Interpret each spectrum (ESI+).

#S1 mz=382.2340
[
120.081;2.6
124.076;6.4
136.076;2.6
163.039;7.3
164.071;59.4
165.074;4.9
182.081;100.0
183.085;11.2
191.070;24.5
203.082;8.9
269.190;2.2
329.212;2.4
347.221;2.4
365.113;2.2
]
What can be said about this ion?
Fragments with one fitting formula: 124.076 C7H10NO+. Candidate ion formulas, none certain: C19H32N3O5+ (94% of fragment height). Elutes at 177 s.

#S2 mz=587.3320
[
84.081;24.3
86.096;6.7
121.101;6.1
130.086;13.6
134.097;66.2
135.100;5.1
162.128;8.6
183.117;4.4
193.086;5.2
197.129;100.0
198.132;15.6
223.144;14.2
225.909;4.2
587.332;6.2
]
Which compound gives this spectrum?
Best ion formula, uncertain: C32H47N2O8+. Another ion of the same compound would help confirm this. Elutes at 177 s.
Assigned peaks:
84.081 C5H10N+
86.096 C5H12N+
121.101 C9H13+
130.086 C6H12NO2+
134.097 C9H12N+
162.128 C11H16N+
183.117 C14H15+
193.086 C11H13O3+
197.129 C10H17N2O2+
223.144 C12H19N2O2+
587.332 C32H47N2O8+ precursor

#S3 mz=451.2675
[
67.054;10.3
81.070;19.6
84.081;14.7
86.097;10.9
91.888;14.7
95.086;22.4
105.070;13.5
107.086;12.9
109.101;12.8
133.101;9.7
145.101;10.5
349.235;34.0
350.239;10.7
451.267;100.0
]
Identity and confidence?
Fragments with one fitting formula: 145.101 C11H13+, 133.101 C10H13+, 109.101 C8H13+, 107.086 C8H11+, 105.070 C8H9+, 95.086 C7H11+, 86.097 C5H12N+, 84.081 C5H10N+, 81.070 C6H9+, 67.054 C5H7+. Often a marker: 86.097 (leucine or isoleucine immonium), 84.081 (lysine or pipecolate immonium); isomers are possible. Elutes at 231 s.

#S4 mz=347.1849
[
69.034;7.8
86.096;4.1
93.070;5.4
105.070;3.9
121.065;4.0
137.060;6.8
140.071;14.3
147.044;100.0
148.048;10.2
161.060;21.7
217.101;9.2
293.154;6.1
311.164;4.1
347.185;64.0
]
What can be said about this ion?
Ion C20H27O5+, likely [M+H]+ of C20H26O5; structure open. Elutes at 179 s.
Structure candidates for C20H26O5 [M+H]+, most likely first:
0.49 CC12CC(=O)c3occc3C1CCC13CC(O)(CO)C(O)(CCC12)C3
0.06 CC12CC=C3OC(=O)C=C3C1CCC13CC(CCC21)C(O)(CO)C3O
0.05 CC12CCC3c4cc(O)c(O)cc4CCC3C1CCC2(O)CC(=O)O
0.40 none of these
Assigned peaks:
69.034 C4H5O+
93.070 C7H9+
137.060 C8H9O2+
147.044 C9H7O2+
161.060 C10H9O2+
217.101 C17H13+
293.154 C20H21O2+ (loss of 3 H2O)
311.164 C20H23O3+ (loss of 2 H2O)
347.185 C20H27O5+ precursor

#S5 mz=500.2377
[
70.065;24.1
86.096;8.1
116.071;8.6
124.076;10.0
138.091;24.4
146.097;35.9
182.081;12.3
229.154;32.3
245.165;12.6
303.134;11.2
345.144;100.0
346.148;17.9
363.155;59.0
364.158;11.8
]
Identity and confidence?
Best ion formula, uncertain: C26H34N3O7+. Elutes at 215 s.
Assigned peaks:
70.065 C4H8N+
86.096 C5H12N+
116.071 C5H10NO2+
124.076 C7H10NO+
138.091 C8H12NO+
146.097 C10H12N+
182.081 C9H12NO3+
229.154 C11H21N2O3+
245.165 C15H21N2O+
303.134 C16H19N2O4+
345.144 C18H21N2O5+
363.155 C18H23N2O6+

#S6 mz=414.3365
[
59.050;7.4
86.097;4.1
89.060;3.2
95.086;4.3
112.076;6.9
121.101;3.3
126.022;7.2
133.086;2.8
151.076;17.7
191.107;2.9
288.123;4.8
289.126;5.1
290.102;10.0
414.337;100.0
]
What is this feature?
Best ion formula, uncertain: C27H44NO2+. Elutes at 218 s.
Assigned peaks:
59.050 C3H7O+
86.097 C5H12N+
95.086 C7H11+
112.076 C6H10NO+
121.101 C9H13+
151.076 C9H11O2+
191.107 C12H15O2+
414.337 C27H44NO2+ precursor

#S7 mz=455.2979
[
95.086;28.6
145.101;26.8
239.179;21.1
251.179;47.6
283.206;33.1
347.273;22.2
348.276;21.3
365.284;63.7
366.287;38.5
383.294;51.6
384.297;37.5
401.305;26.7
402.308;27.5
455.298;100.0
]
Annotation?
Fragments with one fitting formula: 145.101 C11H13+, 95.086 C7H11+. Elutes at 233 s.

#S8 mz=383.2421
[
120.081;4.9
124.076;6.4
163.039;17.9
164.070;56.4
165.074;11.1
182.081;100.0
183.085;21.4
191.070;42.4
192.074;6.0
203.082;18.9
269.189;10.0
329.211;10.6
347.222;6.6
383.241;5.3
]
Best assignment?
Losses from the precursor: 3 H2O to 329.211. Fragments with one fitting formula: 124.076 C7H10NO+. Elutes at 176 s.

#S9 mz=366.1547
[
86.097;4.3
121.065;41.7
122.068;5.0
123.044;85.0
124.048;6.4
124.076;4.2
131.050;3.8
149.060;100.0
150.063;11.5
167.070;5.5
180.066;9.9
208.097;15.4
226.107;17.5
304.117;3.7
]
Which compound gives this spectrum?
Ion C18H24NO7+, likely [M+NH4]+ of C18H20O7; structure open. Elutes at 182 s.
Assigned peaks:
121.065 C8H9O+
123.044 C7H7O2+
149.060 C9H9O2+
167.070 C9H11O3+
180.066 C9H10NO3+
208.097 C11H14NO3+
226.107 C11H16NO4+

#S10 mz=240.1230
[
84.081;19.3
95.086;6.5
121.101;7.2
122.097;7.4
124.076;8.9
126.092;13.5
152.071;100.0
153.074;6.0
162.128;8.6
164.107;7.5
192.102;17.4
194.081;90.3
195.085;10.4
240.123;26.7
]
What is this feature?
Ion C12H18NO4+, likely [M+H]+ of C12H17NO4; structure open. Elutes at 179 s.
Assigned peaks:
84.081 C5H10N+
95.086 C7H11+
121.101 C9H13+
122.097 C8H12N+
124.076 C7H10NO+
126.092 C7H12NO+
152.071 C8H10NO2+ (loss of C4H8O2)
162.128 C11H16N+ (loss of CH2O4)
164.107 C10H14NO+ (loss of C2H4O3)
192.102 C11H14NO2+ (loss of CH4O2)
194.081 C10H12NO3+ (loss of C2H6O)
240.123 C12H18NO4+ precursor

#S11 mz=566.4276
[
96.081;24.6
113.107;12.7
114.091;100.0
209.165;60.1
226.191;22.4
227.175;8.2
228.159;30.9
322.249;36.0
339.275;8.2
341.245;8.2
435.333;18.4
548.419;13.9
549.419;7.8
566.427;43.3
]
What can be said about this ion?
Best ion formula, uncertain: C30H56N5O5+. Elutes at 172 s.
Structure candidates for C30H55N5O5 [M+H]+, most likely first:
0.11 O=C1CCCCCNC(=O)CCCCCNC(=O)CCCCCNC(=O)CCCCCNC(=O)CCCCCN1
0.07 N#CCCCCCNC(=O)CCCCCNC(=O)CCCCCNC(=O)CCCCCNC(=O)CCCCCO (in silico)
0.82 none of these
Assigned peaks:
96.081 C6H10N+
113.107 C6H13N2+
114.091 C6H12NO+
209.165 C12H21N2O+
226.191 C12H24N3O+
227.175 C12H23N2O2+
228.159 C12H22NO3+
322.249 C18H32N3O2+
339.275 C18H35N4O2+
341.245 C18H33N2O4+
435.333 C24H43N4O3+
548.419 C30H54N5O4+ (loss of H2O)
566.427 C30H56N5O5+ precursor

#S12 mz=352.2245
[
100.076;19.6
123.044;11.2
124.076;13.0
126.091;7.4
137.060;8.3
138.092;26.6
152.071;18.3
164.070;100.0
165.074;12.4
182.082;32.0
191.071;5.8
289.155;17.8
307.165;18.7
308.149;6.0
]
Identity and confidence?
Best ion formula, uncertain: C18H30N3O4+. Elutes at 175 s.
Assigned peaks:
100.076 C5H10NO+
123.044 C7H7O2+
124.076 C7H10NO+
126.091 C7H12NO+
137.060 C8H9O2+
138.092 C8H12NO+
152.071 C8H10NO2+
164.070 C9H10NO2+
182.082 C9H12NO3+
191.071 C11H11O3+
289.155 C16H21N2O3+ (loss of C2H9NO)
307.165 C16H23N2O4+ (loss of C2H7N)

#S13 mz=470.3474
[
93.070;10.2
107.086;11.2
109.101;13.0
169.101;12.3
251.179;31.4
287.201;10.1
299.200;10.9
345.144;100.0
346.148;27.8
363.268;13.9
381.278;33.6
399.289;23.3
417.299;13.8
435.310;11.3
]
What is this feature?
Ion C26H48NO6+, likely [M+NH4]+ of C26H44O6; structure open. Much of the strong signal is not assigned to this ion. Elutes at 217 s.

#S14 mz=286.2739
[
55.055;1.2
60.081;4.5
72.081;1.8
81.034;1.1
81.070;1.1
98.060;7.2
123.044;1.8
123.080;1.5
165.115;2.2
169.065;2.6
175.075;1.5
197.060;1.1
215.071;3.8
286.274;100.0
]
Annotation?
Best ion formula, uncertain: C17H36NO2+. Elutes at 222 s.
Assigned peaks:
55.055 C4H7+
60.081 C3H10N+
72.081 C4H10N+
81.034 C5H5O+
81.070 C6H9+
98.060 C5H8NO+
123.080 C8H11O+
286.274 C17H36NO2+ precursor

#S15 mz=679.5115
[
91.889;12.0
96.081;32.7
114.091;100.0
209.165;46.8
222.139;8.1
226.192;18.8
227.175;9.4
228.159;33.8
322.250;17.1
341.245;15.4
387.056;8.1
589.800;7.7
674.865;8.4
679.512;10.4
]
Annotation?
[M+H]+ of C36H66N6O6; best candidate, uncertain: O=C1CCCCCNC(=O)CCCCCNC(=O)CCCCCNC(=O)CCCCCNC(=O)CCCCCNC(=O)CCCCCN1. Elutes at 180 s.
Structure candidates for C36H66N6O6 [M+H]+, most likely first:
0.69 O=C1CCCCCNC(=O)CCCCCNC(=O)CCCCCNC(=O)CCCCCNC(=O)CCCCCNC(=O)CCCCCN1
0.31 none of these
Assigned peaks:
96.081 C6H10N+
114.091 C6H12NO+
209.165 C12H21N2O+
226.192 C12H24N3O+
227.175 C12H23N2O2+
228.159 C12H22NO3+
322.250 C18H32N3O2+
679.512 C36H67N6O6+ precursor

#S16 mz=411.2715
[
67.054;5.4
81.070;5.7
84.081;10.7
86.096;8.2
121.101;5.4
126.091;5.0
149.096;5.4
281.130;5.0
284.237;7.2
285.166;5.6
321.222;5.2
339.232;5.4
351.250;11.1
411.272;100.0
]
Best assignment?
Losses from the precursor: C2H4O2 to 351.250. Fragments with one fitting formula: 149.096 C10H13O+, 126.091 C7H12NO+, 121.101 C9H13+, 86.096 C5H12N+, 84.081 C5H10N+, 81.070 C6H9+, 67.054 C5H7+. Often a marker: 86.096 (leucine or isoleucine immonium), 84.081 (lysine or pipecolate immonium); isomers are possible. Elutes at 226 s.

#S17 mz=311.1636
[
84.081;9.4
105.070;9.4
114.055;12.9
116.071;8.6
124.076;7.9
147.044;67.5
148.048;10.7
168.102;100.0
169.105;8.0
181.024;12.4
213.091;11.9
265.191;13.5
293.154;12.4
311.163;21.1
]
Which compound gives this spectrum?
Best ion formula, uncertain: C20H23O3+. Another ion of the same compound would help confirm this. Elutes at 179 s.

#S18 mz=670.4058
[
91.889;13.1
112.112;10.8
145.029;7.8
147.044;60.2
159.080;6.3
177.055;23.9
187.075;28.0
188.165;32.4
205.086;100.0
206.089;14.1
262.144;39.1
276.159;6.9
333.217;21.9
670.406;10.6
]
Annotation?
Fragments with one fitting formula: 112.112 C7H14N+. Candidate ion formulas, none certain: C37H56N3O8+ (90% of fragment height). Elutes at 192 s.

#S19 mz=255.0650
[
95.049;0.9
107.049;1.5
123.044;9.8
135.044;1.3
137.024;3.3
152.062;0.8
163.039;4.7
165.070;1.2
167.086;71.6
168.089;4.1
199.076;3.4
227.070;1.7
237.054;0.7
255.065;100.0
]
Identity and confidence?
[M+H]+ of C15H10O4; a weak lead is Daidzein, O=c1c(-c2ccc(O)cc2)coc2cc(O)ccc12 or something close to it. Elutes at 201 s.
Structure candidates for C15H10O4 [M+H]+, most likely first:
0.38 Daidzein, O=c1c(-c2ccc(O)cc2)coc2cc(O)ccc12
0.11 Hispidol, O=C1C(=Cc2ccc(O)cc2)Oc2cc(O)ccc21
0.04 O=C1C(=Cc2ccccc2O)Oc2cc(O)ccc21
0.03 O=C1C(=Cc2ccccc2O)Oc2ccc(O)cc21
0.44 none of these
Assigned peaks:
123.044 C7H7O2+
137.024 C7H5O3+
163.039 C9H7O3+ (loss of C6H4O)
167.086 C13H11+ (loss of C2O4)
199.076 C13H11O2+ (loss of C2O2)
255.065 C15H11O4+ precursor

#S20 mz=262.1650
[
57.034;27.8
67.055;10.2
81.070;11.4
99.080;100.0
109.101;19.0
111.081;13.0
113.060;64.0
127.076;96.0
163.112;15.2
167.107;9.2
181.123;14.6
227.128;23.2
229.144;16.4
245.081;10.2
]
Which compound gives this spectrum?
Ion C12H24NO5+, likely [M+NH4]+ of C12H20O5; structure open. Elutes at 182 s.
Assigned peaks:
57.034 C3H5O+
67.055 C5H7+
81.070 C6H9+
99.080 C6H11O+
109.101 C8H13+
111.081 C7H11O+
113.060 C6H9O2+
127.076 C7H11O2+
163.112 C11H15O+ (loss of CH9NO4)
167.107 C10H15O2+ (loss of C2H9NO3)
181.123 C11H17O2+ (loss of CH7NO3)
227.128 C12H19O4+ (loss of H2O + NH3)

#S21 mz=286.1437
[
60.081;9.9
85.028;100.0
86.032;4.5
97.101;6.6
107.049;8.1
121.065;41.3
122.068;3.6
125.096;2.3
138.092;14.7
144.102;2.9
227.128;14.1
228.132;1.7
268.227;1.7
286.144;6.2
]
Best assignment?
Ion C17H20NO3+, likely [M+H]+ of C17H19NO3; structure open. Elutes at 185 s.
Assigned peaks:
60.081 C3H10N+
85.028 C4H5O2+
97.101 C7H13+
107.049 C7H7O+
121.065 C8H9O+
138.092 C8H12NO+
286.144 C17H20NO3+ precursor

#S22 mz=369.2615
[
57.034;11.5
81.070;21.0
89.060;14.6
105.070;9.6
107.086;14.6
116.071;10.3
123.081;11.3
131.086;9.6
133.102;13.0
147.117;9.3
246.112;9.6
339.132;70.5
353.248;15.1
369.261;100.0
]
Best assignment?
Fragments with one fitting formula: 147.117 C11H15+, 133.102 C10H13+, 131.086 C10H11+, 123.081 C8H11O+, 116.071 C5H10NO2+, 107.086 C8H11+, 105.070 C8H9+, 89.060 C4H9O2+, 81.070 C6H9+, 57.034 C3H5O+. Often a marker: 89.060 (polyethylene glycol unit); isomers are possible. Elutes at 223 s.

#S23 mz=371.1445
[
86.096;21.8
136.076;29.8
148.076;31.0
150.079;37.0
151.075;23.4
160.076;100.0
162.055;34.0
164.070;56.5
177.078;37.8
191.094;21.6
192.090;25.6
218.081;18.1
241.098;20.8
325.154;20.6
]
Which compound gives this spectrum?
Candidate ion formulas, none certain: C16H23N2O8+ (88% of fragment height). If right, neutral C16H22N2O8, [M+H]+. If C16H23N2O8+: fragment formulas: 218.081 C12H12NO3+, 164.070 C9H10NO2+, 162.055 C9H8NO2+, 160.076 C10H10NO+, 151.075 C9H11O2+, 148.076 C9H10NO+, 136.076 C8H10NO+, 86.096 C5H12N+. Elutes at 184 s.

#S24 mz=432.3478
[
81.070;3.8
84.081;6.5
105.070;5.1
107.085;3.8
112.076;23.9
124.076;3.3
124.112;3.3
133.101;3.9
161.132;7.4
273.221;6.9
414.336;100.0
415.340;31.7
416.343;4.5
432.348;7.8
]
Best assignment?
[M+H]+ of C27H45NO3; a weak lead is CC1CNC2C(C)C3C(CC4C5CCC6CC(O)CCC6(C)C5CCC43C)OC2(O)C1 or something close to it. Elutes at 218 s.
Structure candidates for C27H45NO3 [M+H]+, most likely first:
0.35 CC1CNC2C(C)C3C(CC4C5CCC6CC(O)CCC6(C)C5CCC43C)OC2(O)C1
0.06 CC1CNC2(CC1O)OC1CC3C4CCC5CC(O)CCC5(C)C4CCC3(C)C1C2C
0.03 Peimine, CC1CCC2N(C1)CC1C3CC4C(CC(O)C5CC(O)CCC54C)C3CCC1C2(C)O
0.56 none of these
Assigned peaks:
84.081 C5H10N+
105.070 C8H9+
112.076 C6H10NO+
161.132 C12H17+
273.221 C19H29O+
414.336 C27H44NO2+ (loss of H2O)
432.348 C27H46NO3+ precursor

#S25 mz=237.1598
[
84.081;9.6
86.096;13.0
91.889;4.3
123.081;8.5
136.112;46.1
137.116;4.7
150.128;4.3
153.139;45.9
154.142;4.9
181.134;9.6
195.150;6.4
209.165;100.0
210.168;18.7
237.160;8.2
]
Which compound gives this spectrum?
Ion C13H21N2O2+, likely [M+H]+ of C13H20N2O2; structure open. Elutes at 199 s.
Assigned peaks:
84.081 C5H10N+
86.096 C5H12N+
123.081 C8H11O+
136.112 C9H14N+
150.128 C10H16N+ (loss of C3H5NO2)
153.139 C9H17N2+ (loss of C4H4O2)
181.134 C10H17N2O+ (loss of C3H4O)
195.150 C11H19N2O+ (loss of C2H2O)
209.165 C12H21N2O+ (loss of CO)
237.160 C13H21N2O2+ precursor

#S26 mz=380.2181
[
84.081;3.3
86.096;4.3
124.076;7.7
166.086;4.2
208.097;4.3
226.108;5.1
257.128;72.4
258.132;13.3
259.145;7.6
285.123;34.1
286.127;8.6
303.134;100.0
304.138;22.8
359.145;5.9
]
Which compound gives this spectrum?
Best ion formula, uncertain: C19H30N3O5+. Elutes at 196 s.
Assigned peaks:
86.096 C5H12N+
124.076 C7H10NO+
166.086 C9H12NO2+
208.097 C11H14NO3+
226.108 C11H16NO4+
259.145 C15H19N2O2+
285.123 C16H17N2O3+ (loss of C3H13NO2)
303.134 C16H19N2O4+ (loss of C3H11NO)

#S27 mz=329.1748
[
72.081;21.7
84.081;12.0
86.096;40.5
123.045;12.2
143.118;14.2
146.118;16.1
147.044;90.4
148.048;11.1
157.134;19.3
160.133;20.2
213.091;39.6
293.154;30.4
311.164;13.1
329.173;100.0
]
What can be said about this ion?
Losses from the precursor: H2O to 311.164, 2 H2O to 293.154. Fragments with one fitting formula: 160.133 C8H18NO2+, 157.134 C8H17N2O+, 146.118 C7H16NO2+, 143.118 C7H15N2O+, 123.045 C7H7O2+, 86.096 C5H12N+, 84.081 C5H10N+, 72.081 C4H10N+. Often a marker: 86.096 (leucine or isoleucine immonium); isomers are possible. Elutes at 180 s.

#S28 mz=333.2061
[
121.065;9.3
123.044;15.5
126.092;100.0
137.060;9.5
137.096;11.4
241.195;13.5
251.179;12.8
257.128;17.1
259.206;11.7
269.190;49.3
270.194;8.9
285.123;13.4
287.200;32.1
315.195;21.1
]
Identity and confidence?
Ion C20H29O4+, likely [M+H]+ of C20H28O4; structure open. Elutes at 178 s.
Assigned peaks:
121.065 C8H9O+
123.044 C7H7O2+
137.060 C8H9O2+
137.096 C9H13O+
241.195 C18H25+ (loss of C2H4O4)
251.179 C19H23+ (loss of CH6O4)
259.206 C18H27O+ (loss of C2H2O3)
269.190 C19H25O+ (loss of CH2O2 + H2O)
287.200 C19H27O2+ (loss of CH2O2)
315.195 C20H27O3+ (loss of H2O)

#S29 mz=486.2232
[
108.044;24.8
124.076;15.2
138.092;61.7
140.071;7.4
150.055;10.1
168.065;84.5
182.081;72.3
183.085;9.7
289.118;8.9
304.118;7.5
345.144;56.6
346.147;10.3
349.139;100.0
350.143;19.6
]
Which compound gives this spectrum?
Candidate ion formulas, none certain: C25H32N3O7+ (94% of fragment height). If right, neutral C25H31N3O7, [M+H]+. If C25H32N3O7+: peaks explained: 349.139 C17H21N2O6+, 345.144 C18H21N2O5+, 304.118 C16H18NO5+, 289.118 C15H17N2O4+, 182.081 C9H12NO3+, 168.065 C8H10NO3+, 150.055 C8H8NO2+, 140.071 C7H10NO2+, 138.092 C8H12NO+, 124.076 C7H10NO+, 108.044 C6H6NO+. Elutes at 193 s.

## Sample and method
Species: Homo sapiens
Instrument: Q Exactive
Preparation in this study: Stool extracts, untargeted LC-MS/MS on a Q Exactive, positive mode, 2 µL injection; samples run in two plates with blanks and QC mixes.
Method: positive mode, Q Exactive
Material: stool
Clinical group: schizophrenia
Study: Schizophrenia and aging study
Keywords: Metabolomics, Stool, LC/MS
